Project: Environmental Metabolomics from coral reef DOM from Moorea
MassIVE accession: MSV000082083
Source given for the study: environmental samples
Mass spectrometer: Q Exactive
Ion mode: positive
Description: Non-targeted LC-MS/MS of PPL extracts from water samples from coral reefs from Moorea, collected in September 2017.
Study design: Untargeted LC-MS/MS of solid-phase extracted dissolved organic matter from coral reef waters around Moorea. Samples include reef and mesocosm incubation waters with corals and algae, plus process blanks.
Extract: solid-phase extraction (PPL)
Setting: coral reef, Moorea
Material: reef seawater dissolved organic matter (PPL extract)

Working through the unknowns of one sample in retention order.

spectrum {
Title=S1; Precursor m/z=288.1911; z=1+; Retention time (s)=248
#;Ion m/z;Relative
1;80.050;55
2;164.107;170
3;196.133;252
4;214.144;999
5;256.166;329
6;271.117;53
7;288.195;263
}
Losses from the precursor: CH4O to 256.166. Low-mass fragments fit 80.050 C5H6N+. Tentative formulas, best first: C13H26N3O4+ 0.13. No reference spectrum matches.

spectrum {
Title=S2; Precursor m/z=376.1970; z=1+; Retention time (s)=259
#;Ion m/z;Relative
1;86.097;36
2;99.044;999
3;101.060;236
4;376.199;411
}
Ion formula probably C17H30NO8+.
Fragment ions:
- 376.199: C17H30NO8+ (precursor)
- 101.060: C5H9O2+
- 99.044: C5H7O2+

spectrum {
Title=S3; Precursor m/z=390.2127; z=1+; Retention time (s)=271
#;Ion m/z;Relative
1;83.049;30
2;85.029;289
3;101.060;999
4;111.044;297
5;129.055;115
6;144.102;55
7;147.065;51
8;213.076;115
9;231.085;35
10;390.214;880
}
Ion formula probably C18H32NO8+.
Fragment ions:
- 390.214: C18H32NO8+ (precursor)
- 213.076: C10H13O5+ loss of C8H19NO3
- 147.065: C6H11O4+
- 144.102: C7H14NO2+
- 129.055: C6H9O3+
- 111.044: C6H7O2+
- 101.060: C5H9O2+
- 85.029: C4H5O2+

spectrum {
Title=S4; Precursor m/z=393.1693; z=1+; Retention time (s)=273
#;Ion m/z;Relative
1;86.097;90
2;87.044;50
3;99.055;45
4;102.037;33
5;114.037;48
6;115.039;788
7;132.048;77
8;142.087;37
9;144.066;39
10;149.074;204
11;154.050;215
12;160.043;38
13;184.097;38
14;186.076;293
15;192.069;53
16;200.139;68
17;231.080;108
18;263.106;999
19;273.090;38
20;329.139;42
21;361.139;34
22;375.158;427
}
[M+H]+ of C16H28N2O7S; a weak lead is COC(=O)CCC(=O)SCCNC(=O)CCNC(=O)C(O)C(C)(C)CO or something close to it. Class: Carboxylic acids and derivatives.
Fragment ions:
- 375.158: C16H27N2O6S+ loss of H2O
- 263.106: C10H19N2O4S+ loss of C6H10O3
- 231.080: C9H15N2O3S+ loss of C7H14O4
- 192.069: C7H14NO3S+
- 186.076: C8H12NO4+
- 154.050: C7H8NO3+
- 149.074: C5H13N2OS+
- 132.048: C5H10NOS+
- 115.039: C5H7O3+
- 114.037: C5H8NS+
- 99.055: C4H7N2O+
- 87.044: C4H7O2+
- 86.097: C5H12N+
Candidates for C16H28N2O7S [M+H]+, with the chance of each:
- 0.16 COC(=O)CCC(=O)SCCNC(=O)CCNC(=O)C(O)C(C)(C)CO
- 0.84 other

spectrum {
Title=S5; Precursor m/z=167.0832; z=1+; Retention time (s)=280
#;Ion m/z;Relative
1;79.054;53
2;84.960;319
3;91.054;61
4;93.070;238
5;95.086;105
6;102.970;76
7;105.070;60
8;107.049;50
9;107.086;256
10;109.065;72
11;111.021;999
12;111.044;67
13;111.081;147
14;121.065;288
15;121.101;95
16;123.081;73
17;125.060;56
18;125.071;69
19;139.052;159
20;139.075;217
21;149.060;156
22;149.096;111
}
Ion formula probably C6H16O3P+. Much of the strong signal is not assigned to this ion.

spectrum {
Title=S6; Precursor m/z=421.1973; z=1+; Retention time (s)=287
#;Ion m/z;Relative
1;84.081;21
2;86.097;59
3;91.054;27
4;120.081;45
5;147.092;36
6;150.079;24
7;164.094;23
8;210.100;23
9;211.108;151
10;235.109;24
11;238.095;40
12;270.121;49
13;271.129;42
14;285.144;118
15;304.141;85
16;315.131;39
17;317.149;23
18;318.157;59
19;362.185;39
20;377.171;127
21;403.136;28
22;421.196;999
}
Ion formula probably C21H29N2O7+.
Fragment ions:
- 421.196: C21H29N2O7+ (precursor)
- 377.171: C19H25N2O6+ loss of C2H4O
- 362.185: C19H26N2O5+•
- 318.157: C17H22N2O4+•
- 317.149: C17H21N2O4+ loss of C4H8O3
- 315.131: C14H21NO7+•
- 304.141: C16H20N2O4+•
- 285.144: C13H21N2O5+ loss of C8H8O2
- 271.129: C12H19N2O5+ loss of C9H10O2
- 270.121: C12H18N2O5+•
- 238.095: C11H14N2O4+•
- 211.108: C10H15N2O3+
- 210.100: C10H14N2O3+•
- 164.094: C9H12N2O+•
- 150.079: C8H10N2O+•
- 147.092: C9H11N2+
- 120.081: C8H10N+
- 91.054: C7H7+
- 86.097: C5H12N+
- 84.081: C5H10N+

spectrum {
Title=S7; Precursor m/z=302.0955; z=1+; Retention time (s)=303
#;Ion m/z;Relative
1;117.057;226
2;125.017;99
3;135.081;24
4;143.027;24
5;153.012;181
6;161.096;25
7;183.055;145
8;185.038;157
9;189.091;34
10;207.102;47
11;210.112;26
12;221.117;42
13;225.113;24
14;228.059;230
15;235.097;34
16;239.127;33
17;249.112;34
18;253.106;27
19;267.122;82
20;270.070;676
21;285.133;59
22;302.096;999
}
C15H16N3O2S+; most likely C15H15N3O2S as [M+H]+. No structure assigned. This scan alone may not settle the call.
Fragment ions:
- 302.096: C15H16N3O2S+ (precursor)
- 270.070: C14H12N3OS+ loss of CH4O
- 228.059: C12H10N3S+ loss of C3H6O2
- 189.091: C12H13O2+ loss of C3H3N3S
- 185.038: C7H9N2O2S+ loss of C8H7N
- 183.055: C11H7N2O+ loss of C4H9NOS
- 153.012: C6H5N2OS+ loss of C9H11NO
- 125.017: C5H5N2S+ loss of C10H11NO2
- 117.057: C8H7N+•

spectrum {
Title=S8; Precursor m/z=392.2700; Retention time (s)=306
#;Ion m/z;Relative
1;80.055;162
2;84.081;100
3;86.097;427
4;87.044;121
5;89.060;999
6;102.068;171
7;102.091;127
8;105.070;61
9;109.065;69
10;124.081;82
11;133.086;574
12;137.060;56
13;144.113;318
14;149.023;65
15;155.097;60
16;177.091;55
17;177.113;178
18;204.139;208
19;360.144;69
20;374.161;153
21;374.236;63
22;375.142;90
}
Low-mass fragments fit 144.113 C6H14N3O+, 133.086 C6H13O3+, 109.065 C7H9O+, 105.070 C8H9+, 102.091 C5H12NO+, 89.060 C4H9O2+, 87.044 C4H7O2+, 86.097 C5H12N+, 84.081 C5H10N+. No confident formula. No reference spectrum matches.
